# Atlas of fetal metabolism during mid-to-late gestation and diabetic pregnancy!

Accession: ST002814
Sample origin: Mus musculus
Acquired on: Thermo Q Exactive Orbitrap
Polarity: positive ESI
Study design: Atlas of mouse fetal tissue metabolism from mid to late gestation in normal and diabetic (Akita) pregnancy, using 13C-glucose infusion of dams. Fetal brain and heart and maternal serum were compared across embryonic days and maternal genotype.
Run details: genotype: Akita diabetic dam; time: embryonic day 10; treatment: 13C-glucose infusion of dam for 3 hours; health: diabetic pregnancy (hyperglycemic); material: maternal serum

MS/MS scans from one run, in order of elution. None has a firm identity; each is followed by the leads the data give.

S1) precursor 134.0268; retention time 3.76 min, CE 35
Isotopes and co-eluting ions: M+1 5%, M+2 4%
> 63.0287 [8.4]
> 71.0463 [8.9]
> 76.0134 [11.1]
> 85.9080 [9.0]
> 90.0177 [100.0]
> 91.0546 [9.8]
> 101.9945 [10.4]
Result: Ion formula probably C4H8NO2S+. Some main peaks are unassigned, so the spectrum may be mixed.

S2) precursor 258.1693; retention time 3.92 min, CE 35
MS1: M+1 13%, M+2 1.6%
> 58.0658 [70.8] C3H8N+
> 81.0704 [6.9] C6H9+ (C7H15NO4 lost)
> 84.0813 [7.6] C5H10N+ (C8H14O4 lost)
> 112.0507 [56.4]
> 117.1488 [2.1]
> 123.1169 [56.3] C9H15+ (C4H9NO4 lost)
> 140.1432 [4.7] C9H18N+ (C4H6O4 lost)
> 181.0856 [19.0] C10H13O3+ (C3H11NO lost)
> 226.7448 [2.2]
> 258.1697 [100.0] precursor
Result: Ion formula probably C13H24NO4+. (p = 0.50).
Structure candidates for C13H23NO4 [M+H]+, most likely first: 4-oxo-4-(2,2,6,6-tetramethylpiperidin-4-yl)oxybutanoic acid, CC1(C)CC(OC(=O)CCC(=O)O)CC(C)(C)N1 43%; not listed 57%

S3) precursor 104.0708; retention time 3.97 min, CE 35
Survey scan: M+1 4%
> 57.0342 [17.0] C3H5O+ (CH5NO lost)
> 58.0659 [5.0] C3H8N+ (CH2O2 lost)
> 74.9092 [2.3]
> 75.0447 [5.2] C3H7O2+ (CH3N lost)
> 86.0604 [100.0] C4H8NO+ (H2O lost)
> 104.0708 [80.6] precursor
Result: [M+H]+ of C4H9NO2; a weak lead is 3-aminoisobutanoic acid, CC(CN)C(=O)O or something close to it. (p = 0.70).
Structure candidates for C4H9NO2 [M+H]+, most likely first: 3-aminoisobutanoic acid, CC(CN)C(=O)O 40%; not listed 60%

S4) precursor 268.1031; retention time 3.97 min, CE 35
> 59.2184 [4.9]
> 59.8653 [5.8]
> 136.0616 [100.0] C5H6N5+ (C5H8O4 lost)
> 214.2028 [6.8]
> 221.9401 [5.9]
Result: Likely formula C10H13N5O4 ([M+H]+, ion C10H14N5O4+). (p = 0.72).
Structure candidates for C10H13N5O4 [M+H]+, most likely first: Adenosine, Nc1ncnc2c1ncn2C1OC(CO)C(O)C1O 27%; 2-(hydroxymethyl)-5-(2-imino-1H-purin-9-yl)oxolane-3,4-diol, N=c1nc2c(c[nH]1)ncn2C1OC(CO)C(O)C1O 4%; not listed 69%

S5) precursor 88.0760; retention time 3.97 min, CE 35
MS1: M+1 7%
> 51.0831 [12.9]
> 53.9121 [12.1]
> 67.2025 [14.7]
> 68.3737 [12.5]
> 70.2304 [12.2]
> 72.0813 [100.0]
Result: The ion is C4H10NO+. This scan alone may not settle the call.

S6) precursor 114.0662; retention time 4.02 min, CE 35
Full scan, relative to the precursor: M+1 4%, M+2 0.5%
> 72.0450 [2.7] C3H6NO+ (CH2N2 lost)
> 86.0717 [10.8] C3H8N3+ (CO lost)
> 104.0819 [0.5]
> 114.0662 [100.0] precursor
Result: [M+H]+ of C4H7N3O, probably Creatinine, CN1CC(=O)NC1=N. (p = 0.71).
Structure candidates, most likely first: Creatinine, CN1CC(=O)NC1=N as [M+H]+ 71%; Creatine, CN(CC(=O)O)C(=N)N as [M+H-H2O]+ 5%; not listed 24%

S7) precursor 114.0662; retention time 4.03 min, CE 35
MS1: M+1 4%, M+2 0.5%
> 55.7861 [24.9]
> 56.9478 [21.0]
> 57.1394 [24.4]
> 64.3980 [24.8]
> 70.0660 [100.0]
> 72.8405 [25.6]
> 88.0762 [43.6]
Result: Ion formula probably C4H8N3O+. Some main peaks are unassigned, so the spectrum may be mixed.

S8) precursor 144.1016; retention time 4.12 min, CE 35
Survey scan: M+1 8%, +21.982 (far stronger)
> 58.9955 [5.0]
> 59.9847 [4.9]
> 70.9463 [5.4]
> 86.0605 [49.0] C4H8NO+ (C3H6O lost)
> 86.0971 [13.4] C5H12N+ (C2H2O2 lost)
> 86.9904 [14.9]
> 100.0218 [100.0]
> 100.0760 [10.9] C5H10NO+ (C2H4O lost)
> 100.1125 [69.4] C6H14N+ (CO2 lost)
> 105.0010 [24.1]
> 111.0445 [5.5]
> 113.8886 [6.1]
> 128.0710 [8.0] C6H10NO2+ (CH4 lost)
Result: The ion is C7H14NO2+. (p = 0.90)

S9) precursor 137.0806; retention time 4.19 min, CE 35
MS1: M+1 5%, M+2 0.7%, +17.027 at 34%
> 71.0497 [100.0] C4H7O+ (CH6O3 lost)
> 83.0496 [33.2] C5H7O+ (3 H2O lost)
> 89.0601 [9.0] C4H9O2+ (CH4O2 lost)
> 101.0599 [11.4] C5H9O2+ (2 H2O lost)
> 119.0703 [34.6] C5H11O3+ (H2O lost)
> 137.0811 [3.1] precursor
Result: [M+H]+ of C5H12O4, probably Pentaerythritol, OCC(CO)(CO)CO. (p = 0.73).
Structure candidates for C5H12O4 [M+H]+, most likely first: Pentaerythritol, OCC(CO)(CO)CO 73%; 2-Methylerythritol, CC(O)(CO)C(O)CO 4%; not listed 23%

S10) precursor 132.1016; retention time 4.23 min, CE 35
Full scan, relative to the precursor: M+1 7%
> 72.0450 [4.4] C3H6NO+ (C3H8O lost)
> 86.0968 [100.0] C5H12N+ (CH2O2 lost)
> 86.1194 [2.1]
> 90.0553 [3.3]
> 114.0550 [5.9]
> 132.1017 [5.9] precursor
Result: Likely formula C6H13NO2 ([M+H]+, ion C6H14NO2+). (p = 0.77).
Structure candidates for C6H13NO2 [M+H]+, most likely first: Isoleucine, CCC(C)C(N)C(=O)O 27%; Leucine, CC(C)CC(N)C(=O)O 4%; not listed 69%

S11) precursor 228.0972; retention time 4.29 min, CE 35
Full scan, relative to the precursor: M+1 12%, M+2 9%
> 112.0507 [100.0] C4H6N3O+ (C5H8O3 lost)
Result: [M+H]+ of C9H13N3O4, probably Deoxycytidine, N=c1ccn(C2CC(O)C(CO)O2)c(O)n1. (p = 0.78).
Structure candidates for C9H13N3O4 [M+H]+, most likely first: Deoxycytidine, N=c1ccn(C2CC(O)C(CO)O2)c(O)n1 78%; not listed 22%

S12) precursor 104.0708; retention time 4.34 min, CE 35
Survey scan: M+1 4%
> 57.0343 [17.5] C3H5O+ (CH5NO lost)
> 58.0658 [5.7] C3H8N+ (CH2O2 lost)
> 75.0446 [3.7]
> 86.0605 [100.0] C4H8NO+ (H2O lost)
> 104.0709 [78.8] precursor
Result: [M+H]+ of C4H9NO2; a weak lead is 3-aminoisobutanoic acid, CC(CN)C(=O)O or something close to it. (p = 0.70).
Structure candidates for C4H9NO2 [M+H]+, most likely first: 3-aminoisobutanoic acid, CC(CN)C(=O)O 40%; not listed 60%

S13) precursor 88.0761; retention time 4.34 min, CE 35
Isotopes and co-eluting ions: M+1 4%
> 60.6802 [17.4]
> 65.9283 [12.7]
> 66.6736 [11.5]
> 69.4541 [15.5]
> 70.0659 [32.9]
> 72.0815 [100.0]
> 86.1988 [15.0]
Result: The ion is C4H10NO+. This scan alone may not settle the call.

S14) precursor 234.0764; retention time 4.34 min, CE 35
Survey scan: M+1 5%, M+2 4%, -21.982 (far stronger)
> 112.0735 [17.5] C4H11NNaO+ (C3H6O3S lost)
> 144.9928 [100.0] C3H6NaO3S+ (C4H11NO lost)
> 155.0704 [3.3]
> 163.0030 [4.1] C3H8NaO4S+ (C4H9N lost)
> 173.0812 [6.8]
> 186.0200 [3.2]
> 217.1071 [7.1]
> 234.0762 [38.0] precursor
Result: Tentatively C[N+](C)(CCO)CCCS(=O)(=O)[O-] (C7H17NO4S, [M+Na]+). Class: Organic sulfonic acids and derivatives. (p = 0.59).
Structure candidates for C7H17NO4S [M+Na]+, most likely first: C[N+](C)(CCO)CCCS(=O)(=O)[O-] 59%; not listed 41%

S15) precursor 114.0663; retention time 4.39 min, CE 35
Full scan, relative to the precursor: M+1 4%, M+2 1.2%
> 72.0450 [3.9] C3H6NO+ (CH2N2 lost)
> 86.0717 [10.8] C3H8N3+ (CO lost)
> 104.0821 [1.8]
> 114.0663 [100.0] precursor
Result: [M+H]+ of C4H7N3O, probably Creatinine, CN1CC(=O)NC1=N. (p = 0.71).
Structure candidates, most likely first: Creatinine, CN1CC(=O)NC1=N as [M+H]+ 71%; Creatine, CN(CC(=O)O)C(=N)N as [M+H-H2O]+ 5%; not listed 24%

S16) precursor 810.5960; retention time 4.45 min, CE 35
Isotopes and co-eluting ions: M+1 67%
> 72.1523 [5.3]
> 72.4308 [4.1]
> 91.2875 [5.3]
> 146.7773 [5.6]
> 161.4758 [4.8]
> 184.0732 [100.0] C5H15NO4P+
> 342.9633 [5.4]
Result: Lipid PC 38:4 (C46H84NO8P, [M+H]+); chains and positions are not fixed. This scan alone may not settle the call. (p = 0.91)

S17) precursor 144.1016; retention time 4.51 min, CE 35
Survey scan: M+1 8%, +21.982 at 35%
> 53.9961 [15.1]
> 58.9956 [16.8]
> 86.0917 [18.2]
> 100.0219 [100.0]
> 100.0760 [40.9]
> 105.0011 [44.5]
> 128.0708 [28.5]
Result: The ion is C7H14NO2+. Some main peaks are unassigned, so the spectrum may be mixed.

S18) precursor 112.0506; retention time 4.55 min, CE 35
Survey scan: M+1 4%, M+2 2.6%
> 69.0454 [2.3] C3H5N2+ (HNCO lost)
> 94.0403 [1.2] C4H4N3+ (H2O lost)
> 95.0244 [8.6] C4H3N2O+ (NH3 lost)
> 95.0608 [7.5]
> 112.0507 [100.0] precursor
Result: [M+H]+ of C4H5N3O, probably Cytosine, N=c1ccnc(O)[nH]1. Class: Diazines. (p = 0.78).
Structure candidates for C4H5N3O [M+H]+, most likely first: Cytosine, N=c1ccnc(O)[nH]1 78%; not listed 22%

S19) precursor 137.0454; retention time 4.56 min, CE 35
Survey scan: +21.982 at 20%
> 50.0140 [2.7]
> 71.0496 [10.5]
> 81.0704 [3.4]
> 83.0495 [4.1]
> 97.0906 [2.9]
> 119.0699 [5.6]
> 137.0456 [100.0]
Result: The ion is C5H5N4O+. This scan alone may not settle the call.

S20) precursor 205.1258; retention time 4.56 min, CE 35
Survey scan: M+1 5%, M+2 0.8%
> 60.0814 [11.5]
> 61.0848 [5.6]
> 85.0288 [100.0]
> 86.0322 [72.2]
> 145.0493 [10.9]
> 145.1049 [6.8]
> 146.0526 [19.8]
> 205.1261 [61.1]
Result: The ion is C9H18NO4+. Class: Carboxylic acids and derivatives. What was isolated is the M+1 isotope of that ion. (p = 0.98)

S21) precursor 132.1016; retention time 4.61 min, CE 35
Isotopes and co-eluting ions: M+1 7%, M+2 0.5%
> 86.0968 [100.0] C5H12N+ (CH2O2 lost)
> 132.1019 [4.2] precursor
Result: Likely formula C6H13NO2 ([M+H]+, ion C6H14NO2+). (p = 0.72).
Structure candidates for C6H13NO2 [M+H]+, most likely first: Leucine, CC(C)CC(N)C(=O)O 32%; Isoleucine, CCC(C)C(N)C(=O)O 9%; Norleucine, CCCCC(N)C(=O)O 4%; not listed 55%

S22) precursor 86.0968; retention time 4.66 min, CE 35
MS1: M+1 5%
> 56.0502 [4.6] C3H6N+ (C2H6 lost)
> 57.0580 [7.5]
> 69.0705 [62.5] C5H9+ (NH3 lost)
> 86.0968 [100.0] precursor
Result: Likely formula C5H11N ([M+H]+, ion C5H12N+). (p = 0.81)

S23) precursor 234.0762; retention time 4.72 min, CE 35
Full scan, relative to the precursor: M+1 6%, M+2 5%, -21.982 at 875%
> 112.0735 [16.1] C4H11NNaO+ (C3H6O3S lost)
> 144.9928 [100.0] C3H6NaO3S+ (C4H11NO lost)
> 155.0707 [2.1]
> 163.0034 [4.2] C3H8NaO4S+ (C4H9N lost)
> 173.0812 [4.3]
> 217.1068 [3.3]
> 234.0762 [35.7] precursor
Result: Tentatively C[N+](C)(CCO)CCCS(=O)(=O)[O-] (C7H17NO4S, [M+Na]+). (p = 0.59).
Structure candidates for C7H17NO4S [M+Na]+, most likely first: C[N+](C)(CCO)CCCS(=O)(=O)[O-] 59%; not listed 41%

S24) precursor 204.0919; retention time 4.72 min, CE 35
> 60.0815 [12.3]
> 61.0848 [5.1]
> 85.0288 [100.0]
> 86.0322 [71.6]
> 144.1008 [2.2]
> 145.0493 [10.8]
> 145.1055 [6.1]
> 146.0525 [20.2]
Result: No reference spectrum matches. No formula scored well. Small ions: 60.0815 C3H10N+. The spectrum may be mixed.

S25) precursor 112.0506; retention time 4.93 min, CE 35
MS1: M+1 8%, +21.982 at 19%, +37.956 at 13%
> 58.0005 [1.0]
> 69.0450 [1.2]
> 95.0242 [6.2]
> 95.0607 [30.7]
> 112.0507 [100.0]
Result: The ion is C4H6N3O+.
